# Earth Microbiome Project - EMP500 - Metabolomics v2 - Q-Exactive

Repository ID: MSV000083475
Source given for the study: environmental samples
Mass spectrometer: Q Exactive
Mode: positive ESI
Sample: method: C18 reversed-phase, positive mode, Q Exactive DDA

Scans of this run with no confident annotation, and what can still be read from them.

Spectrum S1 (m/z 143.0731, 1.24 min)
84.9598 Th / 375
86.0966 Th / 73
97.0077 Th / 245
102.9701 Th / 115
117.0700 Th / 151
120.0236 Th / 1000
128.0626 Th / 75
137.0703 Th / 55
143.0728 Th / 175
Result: No annotation.

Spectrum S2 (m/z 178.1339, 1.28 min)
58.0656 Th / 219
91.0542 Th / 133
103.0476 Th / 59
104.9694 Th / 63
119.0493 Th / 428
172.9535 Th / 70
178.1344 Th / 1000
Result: Ion formula probably C10H16N3+.

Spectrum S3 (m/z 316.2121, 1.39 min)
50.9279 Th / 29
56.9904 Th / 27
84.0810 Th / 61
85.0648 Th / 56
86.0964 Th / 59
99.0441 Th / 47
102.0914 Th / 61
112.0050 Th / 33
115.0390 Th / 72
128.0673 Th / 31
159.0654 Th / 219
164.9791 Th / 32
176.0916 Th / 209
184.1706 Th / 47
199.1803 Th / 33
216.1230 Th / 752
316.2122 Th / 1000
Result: [M+H]+ of C16H29NO5; best candidate, uncertain: COC(=O)CCC(=O)OCCN1C(C)(C)CC(O)CC1(C)C. Estimated probability 0.64.
Peak formulas, by exact mass: 84.0810 C5H10N+; 85.0648 C5H9O+; 86.0964 C5H12N+; 99.0441 C5H7O2+; 102.0914 C5H12NO+; 115.0390 C5H7O3+; 159.0654 C7H11O4+; 176.0916 C7H14NO4+; 184.1706 C11H22NO+; 216.1230 C10H18NO4+; 316.2122 C16H30NO5+ precursor
Candidates for C16H29NO5 [M+H]+, with the chance of each: COC(=O)CCC(=O)OCCN1C(C)(C)CC(O)CC1(C)C 0.64; C=C(CC(=O)OC)OOCCN1C(C)(C)CC(O)CC1(C)C 0.06; COC(=O)CCC(=O)OCCN1C(C)(C)CCC(O)C1(C)C 0.03; other 0.27

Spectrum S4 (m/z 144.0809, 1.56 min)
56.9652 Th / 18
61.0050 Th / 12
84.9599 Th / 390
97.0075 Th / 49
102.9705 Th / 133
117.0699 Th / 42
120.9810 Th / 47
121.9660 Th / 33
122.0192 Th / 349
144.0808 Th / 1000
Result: The ion is C10H10N+. A better scan would help confirm this.

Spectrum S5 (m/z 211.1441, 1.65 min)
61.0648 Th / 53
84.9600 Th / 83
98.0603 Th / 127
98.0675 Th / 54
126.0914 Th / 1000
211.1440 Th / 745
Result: [M+H]+ of C11H18N2O2; best candidate, uncertain: 1-[3-(2-oxopyrrolidin-1-yl)propyl]pyrrolidin-2-one, O=C1CCCN1CCCN1CCCC1=O. Estimated probability 0.61.
Peak formulas, by exact mass: 61.0648 C3H9O+; 98.0603 C5H8NO+; 126.0914 C7H12NO+ (C4H7NO lost); 211.1440 C11H19N2O2+ precursor
Candidates for C11H18N2O2 [M+H]+, with the chance of each: 1-[3-(2-oxopyrrolidin-1-yl)propyl]pyrrolidin-2-one, O=C1CCCN1CCCN1CCCC1=O 0.61; other 0.39

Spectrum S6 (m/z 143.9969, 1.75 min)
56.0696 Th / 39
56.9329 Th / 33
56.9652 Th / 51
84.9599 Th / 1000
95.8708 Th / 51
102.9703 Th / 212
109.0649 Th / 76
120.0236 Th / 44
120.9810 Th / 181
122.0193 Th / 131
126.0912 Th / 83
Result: Reads as inorganic or metal-containing ion. Estimated probability 0.80.

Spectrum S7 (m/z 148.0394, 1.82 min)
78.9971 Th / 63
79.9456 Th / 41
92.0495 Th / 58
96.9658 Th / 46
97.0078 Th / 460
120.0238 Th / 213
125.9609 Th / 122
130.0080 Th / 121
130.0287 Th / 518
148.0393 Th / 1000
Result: C8H6NO2+; most likely C8H5NO2 as [M+H]+. No structure assigned.

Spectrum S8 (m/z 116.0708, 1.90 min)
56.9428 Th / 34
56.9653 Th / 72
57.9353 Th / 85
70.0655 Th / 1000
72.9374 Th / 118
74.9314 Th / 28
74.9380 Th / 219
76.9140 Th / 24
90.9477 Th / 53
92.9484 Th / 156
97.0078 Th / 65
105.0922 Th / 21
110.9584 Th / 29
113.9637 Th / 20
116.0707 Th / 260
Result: [M+H]+ of C5H9NO2; probably Proline, O=C(O)C1CCCN1 or a near isomer. Class: Carboxylic acids and derivatives. Estimated probability 0.79.
Peak formulas, by exact mass: 70.0655 C4H8N+ (CH2O2 lost); 116.0707 C5H10NO2+ precursor
Candidates for C5H9NO2 [M+H]+, with the chance of each: Proline, O=C(O)C1CCCN1 0.44; other 0.56

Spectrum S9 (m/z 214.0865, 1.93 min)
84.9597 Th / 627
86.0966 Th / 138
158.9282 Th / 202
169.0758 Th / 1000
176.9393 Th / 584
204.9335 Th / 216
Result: The ion is C13H12NO2+. A better scan would help confirm this. Some main peaks are unassigned, so the spectrum may be mixed.

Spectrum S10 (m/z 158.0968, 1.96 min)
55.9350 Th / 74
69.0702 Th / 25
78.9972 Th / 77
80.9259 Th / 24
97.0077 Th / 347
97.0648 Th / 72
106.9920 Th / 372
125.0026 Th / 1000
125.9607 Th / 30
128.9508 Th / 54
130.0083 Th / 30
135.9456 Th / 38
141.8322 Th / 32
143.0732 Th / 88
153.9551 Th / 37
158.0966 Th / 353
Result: The ion is C11H12N+. A better scan would help confirm this. Some main peaks are unassigned, so the spectrum may be mixed.

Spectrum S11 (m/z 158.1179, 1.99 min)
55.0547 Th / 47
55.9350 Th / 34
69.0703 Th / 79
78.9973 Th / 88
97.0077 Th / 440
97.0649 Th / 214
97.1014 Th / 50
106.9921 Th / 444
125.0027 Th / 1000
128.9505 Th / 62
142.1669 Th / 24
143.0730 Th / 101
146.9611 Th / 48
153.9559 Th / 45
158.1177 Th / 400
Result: The ion is C8H16NO2+. A better scan would help confirm this. Some main peaks are unassigned, so the spectrum may be mixed.

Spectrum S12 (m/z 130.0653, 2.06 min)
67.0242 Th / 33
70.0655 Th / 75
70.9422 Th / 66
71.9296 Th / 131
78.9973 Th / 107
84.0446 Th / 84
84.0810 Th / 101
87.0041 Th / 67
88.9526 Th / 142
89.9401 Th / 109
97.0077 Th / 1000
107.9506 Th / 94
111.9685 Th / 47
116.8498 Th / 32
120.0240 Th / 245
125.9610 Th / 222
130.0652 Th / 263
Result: Ion formula probably C9H8N+. Some main peaks are unassigned, so the spectrum may be mixed.

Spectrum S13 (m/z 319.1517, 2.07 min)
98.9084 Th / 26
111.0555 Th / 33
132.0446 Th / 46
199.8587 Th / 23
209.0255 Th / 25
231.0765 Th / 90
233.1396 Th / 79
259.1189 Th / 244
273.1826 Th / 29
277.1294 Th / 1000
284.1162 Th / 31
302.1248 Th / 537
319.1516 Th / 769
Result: Ion formula probably C14H19N6O3+. Estimated probability 0.77.
Peak formulas, by exact mass: 132.0446 C8H6NO+; 231.0765 C12H11N2O3+ (C2H8N4 lost); 233.1396 C12H17N4O+ (C2H2N2O2 lost); 259.1189 C13H15N4O2+ (CH4N2O lost); 277.1294 C13H17N4O3+ (CH2N2 lost); 302.1248 C14H16N5O3+ (NH3 lost); 319.1516 C14H19N6O3+ precursor

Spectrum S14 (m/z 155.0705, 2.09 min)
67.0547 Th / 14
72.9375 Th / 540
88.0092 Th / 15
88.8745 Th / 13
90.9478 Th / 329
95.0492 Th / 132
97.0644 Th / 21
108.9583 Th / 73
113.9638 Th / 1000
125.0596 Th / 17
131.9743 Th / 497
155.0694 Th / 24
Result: The ion is C8H11O3+. Some main peaks are unassigned, so the spectrum may be mixed.

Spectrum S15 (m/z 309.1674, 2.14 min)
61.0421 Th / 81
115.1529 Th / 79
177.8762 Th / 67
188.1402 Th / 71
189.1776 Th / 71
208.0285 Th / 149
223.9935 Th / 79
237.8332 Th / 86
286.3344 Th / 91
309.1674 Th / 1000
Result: The ion is C15H26NaO5+. This ion alone may not settle the call.

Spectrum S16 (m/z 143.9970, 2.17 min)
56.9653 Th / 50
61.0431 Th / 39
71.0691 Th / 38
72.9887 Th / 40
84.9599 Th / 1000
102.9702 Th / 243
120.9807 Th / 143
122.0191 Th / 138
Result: Reads as inorganic or metal-containing ion. Estimated probability 0.80.
